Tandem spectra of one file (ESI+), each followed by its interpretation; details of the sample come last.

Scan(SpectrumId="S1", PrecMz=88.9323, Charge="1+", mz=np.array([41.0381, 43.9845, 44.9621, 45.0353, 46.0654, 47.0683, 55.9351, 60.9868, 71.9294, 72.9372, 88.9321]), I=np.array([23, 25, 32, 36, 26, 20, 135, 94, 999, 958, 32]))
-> Reads as inorganic or metal-containing ion.

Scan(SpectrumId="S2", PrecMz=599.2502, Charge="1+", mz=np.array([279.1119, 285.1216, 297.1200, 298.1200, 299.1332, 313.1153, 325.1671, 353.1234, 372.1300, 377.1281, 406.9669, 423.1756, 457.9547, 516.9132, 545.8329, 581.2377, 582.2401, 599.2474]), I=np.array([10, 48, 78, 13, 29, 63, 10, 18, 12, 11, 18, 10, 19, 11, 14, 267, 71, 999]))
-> Ion C33H35N4O7+, likely [M+H]+ of C33H34N4O7; structure open. Likely class: Tetrapyrroles and derivatives.
Peak formulas, by exact mass: m/z 599.2474 precursor | m/z 581.2377 C33H33N4O6+ | m/z 377.1281 C25H17N2O2+ | m/z 353.1234 C18H17N4O4+ | m/z 313.1153 C14H19NO7+• | m/z 299.1332 C12H19N4O5+ | m/z 285.1216 C16H17N2O3+

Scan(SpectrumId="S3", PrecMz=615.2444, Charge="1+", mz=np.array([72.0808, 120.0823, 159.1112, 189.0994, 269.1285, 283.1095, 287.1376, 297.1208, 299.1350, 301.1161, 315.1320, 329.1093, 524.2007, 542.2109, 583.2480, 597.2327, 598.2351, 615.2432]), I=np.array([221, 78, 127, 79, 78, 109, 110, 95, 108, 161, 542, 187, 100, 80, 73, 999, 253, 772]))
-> Ion C33H35N4O8+, likely [M+H]+ of C33H34N4O8; structure open. Likely class: Tetrapyrroles and derivatives.
Peak formulas, by exact mass: m/z 615.2432 precursor | m/z 597.2327 C33H33N4O7+ | m/z 524.2007 C27H30N3O8+ | m/z 329.1093 C12H17N4O7+ | m/z 315.1320 C17H19N2O4+ | m/z 301.1161 C16H17N2O4+ | m/z 299.1350 C12H19N4O5+ | m/z 287.1376 C16H19N2O3+ | m/z 283.1095 C19H13N3+• | m/z 269.1285 C16H17N2O2+ | m/z 72.0808 C4H10N+

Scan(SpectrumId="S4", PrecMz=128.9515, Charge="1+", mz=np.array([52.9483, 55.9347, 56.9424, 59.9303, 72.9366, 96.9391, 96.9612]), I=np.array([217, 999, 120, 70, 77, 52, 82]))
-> Reads as inorganic or metal-containing ion.

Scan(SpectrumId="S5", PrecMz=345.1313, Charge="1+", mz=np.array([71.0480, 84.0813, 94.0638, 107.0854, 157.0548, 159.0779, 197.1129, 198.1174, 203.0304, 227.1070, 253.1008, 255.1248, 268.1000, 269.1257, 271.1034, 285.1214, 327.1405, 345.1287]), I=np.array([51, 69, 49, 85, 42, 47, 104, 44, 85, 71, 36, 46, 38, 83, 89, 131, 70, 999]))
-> Fragments with one fitting formula: 107.0854 C8H11+, 84.0813 C5H10N+. Possible markers: 84.0813 (lysine or pipecolate immonium). No confident formula. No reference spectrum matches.

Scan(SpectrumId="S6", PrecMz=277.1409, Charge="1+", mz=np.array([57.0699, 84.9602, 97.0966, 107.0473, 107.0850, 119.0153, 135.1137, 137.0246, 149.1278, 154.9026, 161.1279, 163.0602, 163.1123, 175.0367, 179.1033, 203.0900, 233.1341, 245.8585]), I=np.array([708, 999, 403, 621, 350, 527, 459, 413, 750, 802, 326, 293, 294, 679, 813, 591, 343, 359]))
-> Fragments with one fitting formula: 149.1278 C6H17N2O2+, 107.0850 C8H11+, 57.0699 C4H9+. No confident formula. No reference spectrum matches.

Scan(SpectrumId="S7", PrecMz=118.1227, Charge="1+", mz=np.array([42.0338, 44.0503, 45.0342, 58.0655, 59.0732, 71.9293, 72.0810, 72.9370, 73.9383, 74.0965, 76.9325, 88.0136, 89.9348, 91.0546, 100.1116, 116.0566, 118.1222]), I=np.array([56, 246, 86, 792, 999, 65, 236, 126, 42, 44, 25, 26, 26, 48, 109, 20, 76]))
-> Likely N,N-Diethylethanolamine, CCN(CC)CCO (C6H15NO, [M+H]+). Likely class: Organonitrogen compounds.
Peak formulas, by exact mass: m/z 118.1222 precursor | m/z 100.1116 C6H14N+ | m/z 74.0965 C4H12N+ | m/z 72.0810 C4H10N+ | m/z 58.0655 C3H8N+ | m/z 45.0342 C2H5O+ | m/z 44.0503 C2H6N+ | m/z 42.0338 C2H4N+
Possible structures for C6H15NO [M+H]+ (probability): N,N-Diethylethanolamine, CCN(CC)CCO, p=0.78 | other, p=0.22

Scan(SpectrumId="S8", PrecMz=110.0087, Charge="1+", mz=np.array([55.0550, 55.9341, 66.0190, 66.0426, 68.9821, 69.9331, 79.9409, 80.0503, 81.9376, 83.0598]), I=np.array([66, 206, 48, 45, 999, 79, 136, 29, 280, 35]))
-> Reads as inorganic or metal-containing ion.

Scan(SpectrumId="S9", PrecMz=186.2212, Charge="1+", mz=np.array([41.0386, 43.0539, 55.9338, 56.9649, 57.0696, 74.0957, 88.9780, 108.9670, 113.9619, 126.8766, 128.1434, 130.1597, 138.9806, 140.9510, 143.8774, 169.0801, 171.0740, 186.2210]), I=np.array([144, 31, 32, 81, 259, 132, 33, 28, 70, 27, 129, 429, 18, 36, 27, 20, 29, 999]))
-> Ion formula probably C12H28N+. This spectrum alone may not be enough to confirm it.
Peak formulas, by exact mass: m/z 186.2210 precursor | m/z 128.1434 C8H18N+ | m/z 74.0957 C4H12N+ | m/z 57.0696 C4H9+ | m/z 43.0539 C3H7+ | m/z 41.0386 C3H5+

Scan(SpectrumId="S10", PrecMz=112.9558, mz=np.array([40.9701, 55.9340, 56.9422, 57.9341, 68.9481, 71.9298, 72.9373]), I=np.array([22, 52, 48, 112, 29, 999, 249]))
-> Reads as inorganic or metal-containing ion.

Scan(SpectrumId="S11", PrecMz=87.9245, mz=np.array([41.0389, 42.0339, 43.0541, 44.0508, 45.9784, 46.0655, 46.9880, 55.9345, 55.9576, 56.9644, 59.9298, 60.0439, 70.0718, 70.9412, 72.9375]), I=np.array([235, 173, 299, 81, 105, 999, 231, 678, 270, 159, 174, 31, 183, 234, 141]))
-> Mass differences fit CO to 59.9298. No confident formula. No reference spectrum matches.

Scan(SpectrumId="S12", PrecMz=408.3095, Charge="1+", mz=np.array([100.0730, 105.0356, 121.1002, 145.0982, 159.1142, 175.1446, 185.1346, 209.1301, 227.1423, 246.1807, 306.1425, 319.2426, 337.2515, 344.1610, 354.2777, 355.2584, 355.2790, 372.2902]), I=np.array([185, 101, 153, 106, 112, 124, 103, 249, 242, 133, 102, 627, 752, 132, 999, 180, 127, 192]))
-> Ion formula probably C24H42NO4+.
Peak formulas, by exact mass: m/z 372.2902 C24H38NO2+ | m/z 354.2777 C24H36NO+ | m/z 337.2515 C24H33O+ | m/z 319.2426 C24H31+ | m/z 121.1002 C9H13+
Possible structures for C24H41NO4 [M+H]+ (probability): CC(CCC(N)=O)C1CCC2C3C(O)CC4CC(O)CCC4(C)C3CC(O)C12C, p=0.40 | other, p=0.60

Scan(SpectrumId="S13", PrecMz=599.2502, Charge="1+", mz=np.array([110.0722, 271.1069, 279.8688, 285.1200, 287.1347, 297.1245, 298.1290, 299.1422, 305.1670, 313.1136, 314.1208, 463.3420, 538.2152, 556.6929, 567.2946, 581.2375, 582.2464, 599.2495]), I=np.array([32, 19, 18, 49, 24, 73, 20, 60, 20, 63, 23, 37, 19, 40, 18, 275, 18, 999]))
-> Ion formula probably C33H35N4O7+.
Peak formulas, by exact mass: m/z 599.2495 precursor | m/z 581.2375 C33H33N4O6+ | m/z 313.1136 C12H17N4O6+ | m/z 299.1422 C22H19O+ | m/z 297.1245 C20H15N3+• | m/z 287.1347 C11H19N4O5+ | m/z 271.1069 C15H15N2O3+

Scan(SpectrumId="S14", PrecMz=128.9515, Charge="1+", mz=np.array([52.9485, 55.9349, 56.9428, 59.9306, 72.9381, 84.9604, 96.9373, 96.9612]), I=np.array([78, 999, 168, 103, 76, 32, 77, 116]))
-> Reads as inorganic or metal-containing ion.

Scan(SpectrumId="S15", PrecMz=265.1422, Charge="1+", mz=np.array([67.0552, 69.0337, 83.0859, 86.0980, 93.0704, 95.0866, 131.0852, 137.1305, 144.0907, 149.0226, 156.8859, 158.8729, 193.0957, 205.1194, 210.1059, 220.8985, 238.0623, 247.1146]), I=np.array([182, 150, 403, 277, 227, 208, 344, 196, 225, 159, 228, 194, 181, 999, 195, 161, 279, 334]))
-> Mass differences fit C2H4O2 to 205.1194. Fragments with one fitting formula: 131.0852 C10H11+, 93.0704 C7H9+, 83.0859 C6H11+, 69.0337 C4H5O+. No confident formula. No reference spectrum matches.

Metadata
Organism: Homo sapiens
Instrument: 6545 Q-TOF LC/MS
Title: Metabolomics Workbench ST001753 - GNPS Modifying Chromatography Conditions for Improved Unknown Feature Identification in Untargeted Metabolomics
Keywords: GNPS
